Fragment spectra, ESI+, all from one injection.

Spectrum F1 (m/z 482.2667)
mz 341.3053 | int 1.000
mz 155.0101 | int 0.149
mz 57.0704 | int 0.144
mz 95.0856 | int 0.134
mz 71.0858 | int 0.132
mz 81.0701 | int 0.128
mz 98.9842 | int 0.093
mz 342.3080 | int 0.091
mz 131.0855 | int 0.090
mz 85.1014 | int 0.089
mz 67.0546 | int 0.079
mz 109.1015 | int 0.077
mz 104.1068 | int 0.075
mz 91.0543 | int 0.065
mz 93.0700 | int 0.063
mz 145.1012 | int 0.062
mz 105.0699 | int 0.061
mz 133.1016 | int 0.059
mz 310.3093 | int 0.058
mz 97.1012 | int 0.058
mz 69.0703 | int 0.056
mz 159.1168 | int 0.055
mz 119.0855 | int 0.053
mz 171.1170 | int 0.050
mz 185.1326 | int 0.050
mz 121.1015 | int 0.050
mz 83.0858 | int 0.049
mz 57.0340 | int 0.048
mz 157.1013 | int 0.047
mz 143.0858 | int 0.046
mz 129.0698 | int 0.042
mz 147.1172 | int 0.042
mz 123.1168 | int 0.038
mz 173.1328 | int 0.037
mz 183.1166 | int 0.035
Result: Low-mass fragments fit 171.1170 C13H15+, 159.1168 C12H15+, 145.1012 C11H13+, 133.1016 C10H13+, 131.0855 C10H11+, 119.0855 C9H11+, 109.1015 C8H13+, 105.0699 C8H9+, 104.1068 C5H14NO+, 97.1012 C7H13+, 95.0856 C7H11+, 93.0700 C7H9+, 91.0543 C7H7+, 85.1014 C6H13+, 81.0701 C6H9+, 71.0858 C5H11+, 69.0703 C5H9+, 67.0546 C5H7+, 57.0704 C4H9+. Tentative formulas, best first: C25H41NO6P+, score 0.40. RT 402 s.

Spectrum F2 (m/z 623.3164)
mz 283.0182 | int 1.000 | id C6H13NaO9P+
mz 341.3053 | int 0.775 | id C21H41O3+
mz 443.2534 | int 0.725 | id C21H41NaO6P+
mz 623.3151 | int 0.537 | id precursor
mz 265.0087 | int 0.453 | id C6H11NaO8P+
mz 176.9924 | int 0.241 | id C3H7NaO5P+
mz 71.0858 | int 0.204 | id C5H11+
mz 203.0531 | int 0.203 | id C6H12NaO6+
mz 57.0704 | int 0.176 | id C4H9+
mz 184.0736 | int 0.145 | id C9H12O4+•
mz 85.1014 | int 0.119 | id C6H13+
mz 461.2608 | int 0.099
mz 195.0022 | int 0.060 | id C3H9NaO6P+
mz 120.9663 | int 0.059
mz 95.0855 | int 0.059 | id C7H11+
mz 81.0701 | int 0.056 | id C6H9+
mz 444.2557 | int 0.053
mz 104.1073 | int 0.048
mz 357.0544 | int 0.046
mz 342.3080 | int 0.043
mz 97.1013 | int 0.042 | id C7H13+
mz 381.2978 | int 0.041 | id C21H42NaO4+
mz 83.0856 | int 0.041 | id C6H11+
Result: Likely the lipid LPI 18:0 (C27H53O12P, [M+Na]+). RT 402 s.

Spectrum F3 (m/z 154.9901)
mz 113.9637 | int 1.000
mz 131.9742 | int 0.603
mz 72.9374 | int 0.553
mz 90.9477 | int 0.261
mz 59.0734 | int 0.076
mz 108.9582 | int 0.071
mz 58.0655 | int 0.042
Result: Reads as inorganic or metal-containing ion. RT 402 s.

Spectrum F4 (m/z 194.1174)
mz 194.1175 | int 1.000 | id precursor
mz 135.0440 | int 0.531 | id C8H7O2+
mz 58.0656 | int 0.181 | id C3H8N+
mz 107.0490 | int 0.020
Result: Tentatively (4-carboxyphenyl)methyl-trimethylazanium, C[N+](C)(C)Cc1ccc(C(=O)O)cc1 (C11H16NO2, [M]+). RT 398 s.
Structure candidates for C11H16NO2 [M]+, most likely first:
(4-carboxyphenyl)methyl-trimethylazanium, C[N+](C)(C)Cc1ccc(C(=O)O)cc1, p=0.58
(3-carboxyphenyl)methyl-trimethylazanium, C[N+](C)(C)Cc1cccc(C(=O)O)c1, p=0.06
something else, p=0.36

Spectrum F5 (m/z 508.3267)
mz 104.1070 | int 1.000 | id C5H14NO+
mz 184.0735 | int 0.173 | id C9H12O4+•
mz 119.0859 | int 0.142 | id C9H11+
mz 81.0700 | int 0.131 | id C6H9+
mz 131.0852 | int 0.129 | id C10H11+
mz 86.0964 | int 0.121 | id C5H12N+
mz 95.0855 | int 0.121 | id C7H11+
mz 93.0699 | int 0.121 | id C7H9+
mz 85.0284 | int 0.117 | id C4H5O2+
mz 79.0543 | int 0.115 | id C6H7+
mz 124.9995 | int 0.105
mz 105.0699 | int 0.104 | id C8H9+
mz 91.0542 | int 0.103 | id C7H7+
mz 145.1010 | int 0.099 | id C11H13+
mz 159.1171 | int 0.098 | id C12H15+
mz 133.1009 | int 0.093 | id C10H13+
mz 173.1321 | int 0.092 | id C13H17+
mz 161.1325 | int 0.091 | id C12H17+
mz 143.0855 | int 0.086 | id C11H11+
mz 107.0853 | int 0.085 | id C8H11+
mz 129.0697 | int 0.085 | id C10H9+
mz 67.0545 | int 0.078 | id C5H7+
mz 171.1169 | int 0.076 | id C13H15+
mz 157.1010 | int 0.076 | id C12H13+
mz 90.9766 | int 0.073
mz 169.1006 | int 0.050 | id C13H13+
mz 175.1481 | int 0.047 | id C13H19+
mz 135.0804 | int 0.047 | id C9H11O+
mz 121.1015 | int 0.046 | id C9H13+
mz 140.0683 | int 0.042
mz 183.1165 | int 0.042 | id C14H15+
mz 109.1011 | int 0.041 | id C8H13+
mz 81.0335 | int 0.041 | id C5H5O+
mz 185.1325 | int 0.041 | id C14H17+
mz 117.0698 | int 0.040 | id C9H9+
mz 135.1164 | int 0.040
Result: Best ion formula, uncertain: C28H46NO7+. This scan alone may not settle the call. RT 400 s.

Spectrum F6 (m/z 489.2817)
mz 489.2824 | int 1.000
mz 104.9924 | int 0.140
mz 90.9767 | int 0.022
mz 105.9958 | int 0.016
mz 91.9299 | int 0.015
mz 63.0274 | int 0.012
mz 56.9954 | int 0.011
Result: Ion formula C26H42NaO7+; adduct and structure open. This ion alone may not settle the call. RT 397 s.

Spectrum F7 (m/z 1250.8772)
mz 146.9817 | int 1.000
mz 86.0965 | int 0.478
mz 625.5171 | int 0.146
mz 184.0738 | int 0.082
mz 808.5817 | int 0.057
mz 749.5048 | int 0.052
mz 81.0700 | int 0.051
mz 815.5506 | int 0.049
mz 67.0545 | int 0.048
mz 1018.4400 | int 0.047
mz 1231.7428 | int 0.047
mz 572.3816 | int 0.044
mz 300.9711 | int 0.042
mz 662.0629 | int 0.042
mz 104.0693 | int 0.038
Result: Low-mass fragments fit 86.0965 C5H12N+, 81.0700 C6H9+. RT 401 s.

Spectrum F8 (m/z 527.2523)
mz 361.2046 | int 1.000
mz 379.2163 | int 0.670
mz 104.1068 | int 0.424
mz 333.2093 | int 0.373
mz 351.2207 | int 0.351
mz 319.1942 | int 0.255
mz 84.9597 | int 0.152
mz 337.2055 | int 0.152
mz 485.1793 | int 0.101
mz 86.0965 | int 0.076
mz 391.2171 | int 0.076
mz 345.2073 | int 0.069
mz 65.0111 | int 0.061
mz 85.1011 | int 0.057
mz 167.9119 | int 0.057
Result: Losses from the precursor: C6H8O6 to 351.2207. Low-mass fragments fit 104.1068 C5H14NO+, 86.0965 C5H12N+, 85.1011 C6H13+. Commonly read as 104.1068 (choline), though other structures fit. RT 398 s.
